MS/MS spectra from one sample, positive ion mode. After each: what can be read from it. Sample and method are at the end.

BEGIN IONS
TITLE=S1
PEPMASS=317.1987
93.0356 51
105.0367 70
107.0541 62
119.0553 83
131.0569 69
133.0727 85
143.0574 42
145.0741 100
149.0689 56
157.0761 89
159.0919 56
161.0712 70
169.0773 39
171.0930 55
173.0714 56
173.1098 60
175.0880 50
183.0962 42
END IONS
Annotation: Fragments with one fitting formula: 157.0761 C10H9N2+. Eluted at 1.6 min.

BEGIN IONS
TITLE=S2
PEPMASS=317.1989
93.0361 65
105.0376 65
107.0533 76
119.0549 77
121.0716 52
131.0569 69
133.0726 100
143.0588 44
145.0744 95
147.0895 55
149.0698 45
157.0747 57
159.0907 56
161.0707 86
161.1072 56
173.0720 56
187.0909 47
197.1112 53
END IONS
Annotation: Fragments with one fitting formula: 161.1072 C10H13N2+. Eluted at 1.6 min.

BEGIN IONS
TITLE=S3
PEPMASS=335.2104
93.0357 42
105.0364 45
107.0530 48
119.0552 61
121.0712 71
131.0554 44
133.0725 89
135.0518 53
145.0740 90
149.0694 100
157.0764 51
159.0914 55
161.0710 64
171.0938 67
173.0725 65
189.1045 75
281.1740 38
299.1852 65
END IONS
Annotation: Fragments with one fitting formula: 157.0764 C10H9N2+. Eluted at 1.6 min.

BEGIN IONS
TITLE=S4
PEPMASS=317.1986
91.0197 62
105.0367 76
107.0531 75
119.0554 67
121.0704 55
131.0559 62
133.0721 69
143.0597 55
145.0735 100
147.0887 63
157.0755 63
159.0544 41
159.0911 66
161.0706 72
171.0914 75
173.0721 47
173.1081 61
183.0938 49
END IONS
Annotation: Fragments with one fitting formula: 171.0914 C11H11N2+, 157.0755 C10H9N2+. Eluted at 1.6 min.

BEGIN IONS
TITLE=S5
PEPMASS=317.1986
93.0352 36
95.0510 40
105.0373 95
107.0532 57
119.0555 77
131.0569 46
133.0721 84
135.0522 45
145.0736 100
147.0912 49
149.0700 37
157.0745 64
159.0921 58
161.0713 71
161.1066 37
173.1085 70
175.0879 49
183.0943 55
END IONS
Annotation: Fragments with one fitting formula: 147.0912 C9H11N2+. Eluted at 1.7 min.

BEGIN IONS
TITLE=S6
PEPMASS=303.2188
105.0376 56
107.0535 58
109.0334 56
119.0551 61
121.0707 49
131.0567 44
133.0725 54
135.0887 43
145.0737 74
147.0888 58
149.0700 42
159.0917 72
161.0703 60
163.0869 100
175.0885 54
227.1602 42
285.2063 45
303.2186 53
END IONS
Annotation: Unassigned. Eluted at 1.8 min.

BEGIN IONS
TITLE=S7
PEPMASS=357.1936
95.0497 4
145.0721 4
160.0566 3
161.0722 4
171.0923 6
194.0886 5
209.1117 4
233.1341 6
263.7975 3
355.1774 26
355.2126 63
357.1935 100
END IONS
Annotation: Fragments with one fitting formula: 171.0923 C11H11N2+, 95.0497 C6H7O+. Eluted at 1.8 min.

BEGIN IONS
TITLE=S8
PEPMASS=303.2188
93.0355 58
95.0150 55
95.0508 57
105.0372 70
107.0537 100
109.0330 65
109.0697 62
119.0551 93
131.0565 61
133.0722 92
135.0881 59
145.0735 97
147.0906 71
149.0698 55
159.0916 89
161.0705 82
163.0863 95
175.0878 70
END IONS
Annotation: Fragments with one fitting formula: 161.0705 C9H9N2O+. Eluted at 1.8 min.

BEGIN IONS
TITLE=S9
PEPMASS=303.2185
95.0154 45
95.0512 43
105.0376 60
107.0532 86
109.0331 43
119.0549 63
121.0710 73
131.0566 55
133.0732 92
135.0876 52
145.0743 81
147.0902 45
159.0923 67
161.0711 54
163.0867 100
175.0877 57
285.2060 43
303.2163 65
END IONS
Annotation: No annotation. Eluted at 1.9 min.

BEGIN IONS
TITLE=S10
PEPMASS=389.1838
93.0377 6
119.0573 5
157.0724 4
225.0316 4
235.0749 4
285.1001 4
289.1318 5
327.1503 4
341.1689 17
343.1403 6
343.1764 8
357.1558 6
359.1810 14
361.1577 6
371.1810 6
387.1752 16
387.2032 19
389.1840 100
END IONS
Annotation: Mass differences fit CH4O to 357.1558, CH2O2 to 343.1764, C2H6O to 343.1403. Eluted at 2.0 min.

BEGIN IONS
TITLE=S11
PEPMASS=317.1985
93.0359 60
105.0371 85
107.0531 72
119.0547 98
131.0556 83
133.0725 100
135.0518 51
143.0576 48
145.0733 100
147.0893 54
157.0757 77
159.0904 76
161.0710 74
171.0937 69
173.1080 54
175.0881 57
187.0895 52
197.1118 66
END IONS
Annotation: Fragments with one fitting formula: 157.0757 C10H9N2+. Eluted at 2.2 min.

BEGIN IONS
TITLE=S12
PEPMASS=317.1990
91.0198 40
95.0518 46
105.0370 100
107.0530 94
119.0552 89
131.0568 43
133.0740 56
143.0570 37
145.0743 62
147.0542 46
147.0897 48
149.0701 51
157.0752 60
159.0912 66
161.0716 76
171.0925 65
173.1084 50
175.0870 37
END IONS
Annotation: Unknown. Eluted at 2.2 min.

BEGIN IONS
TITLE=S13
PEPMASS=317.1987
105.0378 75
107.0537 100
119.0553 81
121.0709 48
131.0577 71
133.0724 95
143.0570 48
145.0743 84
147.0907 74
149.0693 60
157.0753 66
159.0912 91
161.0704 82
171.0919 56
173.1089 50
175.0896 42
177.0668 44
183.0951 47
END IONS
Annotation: Fragments with one fitting formula: 171.0919 C11H11N2+. Eluted at 2.2 min.

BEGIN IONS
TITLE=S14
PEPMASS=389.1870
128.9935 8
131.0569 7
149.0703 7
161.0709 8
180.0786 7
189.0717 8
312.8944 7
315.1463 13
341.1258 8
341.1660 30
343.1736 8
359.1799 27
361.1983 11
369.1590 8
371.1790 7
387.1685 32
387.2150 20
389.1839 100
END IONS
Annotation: C24H25N2O3+; most likely C24H24N2O3 as [M+H]+. No structure assigned. Eluted at 2.2 min.

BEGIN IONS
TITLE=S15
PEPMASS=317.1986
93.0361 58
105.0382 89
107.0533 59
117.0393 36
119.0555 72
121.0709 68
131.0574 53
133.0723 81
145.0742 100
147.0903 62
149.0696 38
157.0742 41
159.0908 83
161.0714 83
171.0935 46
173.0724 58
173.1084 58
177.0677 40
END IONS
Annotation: Not annotated. Eluted at 2.3 min.

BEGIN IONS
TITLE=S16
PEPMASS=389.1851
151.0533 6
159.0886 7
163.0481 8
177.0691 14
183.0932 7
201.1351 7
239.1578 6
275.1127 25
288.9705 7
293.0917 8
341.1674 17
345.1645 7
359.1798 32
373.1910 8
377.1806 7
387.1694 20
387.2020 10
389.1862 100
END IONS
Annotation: Ion formula probably C24H25N2O3+. A better scan would help confirm this. Eluted at 2.4 min.

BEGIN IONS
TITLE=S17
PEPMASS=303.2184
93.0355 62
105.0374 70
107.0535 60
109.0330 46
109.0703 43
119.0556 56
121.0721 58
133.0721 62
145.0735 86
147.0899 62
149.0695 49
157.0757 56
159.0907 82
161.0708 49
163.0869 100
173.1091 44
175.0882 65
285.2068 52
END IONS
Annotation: Mass differences fit H2O to 285.2068. Fragments with one fitting formula: 157.0757 C10H9N2+. Eluted at 2.4 min.

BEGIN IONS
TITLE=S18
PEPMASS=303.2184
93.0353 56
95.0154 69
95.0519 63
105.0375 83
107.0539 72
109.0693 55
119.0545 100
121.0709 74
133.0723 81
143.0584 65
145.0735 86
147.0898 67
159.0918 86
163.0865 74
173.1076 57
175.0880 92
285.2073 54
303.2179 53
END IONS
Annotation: Mass differences fit H2O to 285.2073. Fragments with one fitting formula: 173.1076 C11H13N2+. Eluted at 2.5 min.

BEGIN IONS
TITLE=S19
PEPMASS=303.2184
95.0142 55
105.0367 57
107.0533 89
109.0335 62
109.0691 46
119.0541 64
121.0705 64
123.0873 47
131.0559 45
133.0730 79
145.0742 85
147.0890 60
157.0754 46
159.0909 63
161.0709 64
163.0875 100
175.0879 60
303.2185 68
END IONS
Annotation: No annotation. Eluted at 2.5 min.

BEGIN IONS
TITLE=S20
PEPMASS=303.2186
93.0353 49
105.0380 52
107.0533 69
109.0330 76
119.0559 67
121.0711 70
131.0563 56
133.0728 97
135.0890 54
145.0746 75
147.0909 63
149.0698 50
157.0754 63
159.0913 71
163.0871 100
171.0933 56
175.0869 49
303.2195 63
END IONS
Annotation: Fragments with one fitting formula: 157.0754 C10H9N2+. Eluted at 2.5 min.

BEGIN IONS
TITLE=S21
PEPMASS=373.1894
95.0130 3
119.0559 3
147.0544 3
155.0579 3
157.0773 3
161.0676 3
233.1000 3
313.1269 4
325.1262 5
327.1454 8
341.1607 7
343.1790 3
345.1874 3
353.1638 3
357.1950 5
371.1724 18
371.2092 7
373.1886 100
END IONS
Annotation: Mass differences fit CH2O to 343.1790. Fragments with one fitting formula: 95.0130 C5H3O2+. Eluted at 2.7 min.

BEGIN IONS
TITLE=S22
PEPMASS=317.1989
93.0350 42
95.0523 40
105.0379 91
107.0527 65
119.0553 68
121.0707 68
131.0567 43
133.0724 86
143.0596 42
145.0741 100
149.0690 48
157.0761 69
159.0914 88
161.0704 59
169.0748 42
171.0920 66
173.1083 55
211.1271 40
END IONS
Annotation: Fragments with one fitting formula: 171.0920 C11H11N2+, 157.0761 C10H9N2+. Eluted at 2.8 min.

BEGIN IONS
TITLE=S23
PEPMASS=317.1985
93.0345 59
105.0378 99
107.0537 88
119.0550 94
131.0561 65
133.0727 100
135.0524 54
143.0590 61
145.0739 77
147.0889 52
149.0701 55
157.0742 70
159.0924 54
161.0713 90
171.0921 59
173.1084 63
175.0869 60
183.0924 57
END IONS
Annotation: Fragments with one fitting formula: 171.0921 C11H11N2+. Eluted at 2.8 min.

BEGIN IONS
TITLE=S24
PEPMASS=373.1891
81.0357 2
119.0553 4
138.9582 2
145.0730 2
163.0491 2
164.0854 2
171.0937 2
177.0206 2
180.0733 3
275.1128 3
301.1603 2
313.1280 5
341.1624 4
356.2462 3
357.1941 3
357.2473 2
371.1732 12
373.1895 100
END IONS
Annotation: Mass differences fit CH4O to 341.1624. Eluted at 2.8 min.

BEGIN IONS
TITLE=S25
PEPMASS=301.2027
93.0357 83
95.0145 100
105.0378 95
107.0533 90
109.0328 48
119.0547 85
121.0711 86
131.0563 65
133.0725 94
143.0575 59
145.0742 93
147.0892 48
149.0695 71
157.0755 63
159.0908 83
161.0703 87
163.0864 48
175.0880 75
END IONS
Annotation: Fragments with one fitting formula: 157.0755 C10H9N2+. Eluted at 2.8 min.

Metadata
Species: Sarcophyton trocheliophorum
Acquired on: maXis
Extract: dichloromethane-methanol (1:1)
Latitude and longitude as deposited: 7.08 N, 134.26 E
Material: soft coral crude extract
Method: C18 reverse phase, ESI positive, maXis
Setting: Turtle Cove
Title: Sarcophyton coral samples from Palau
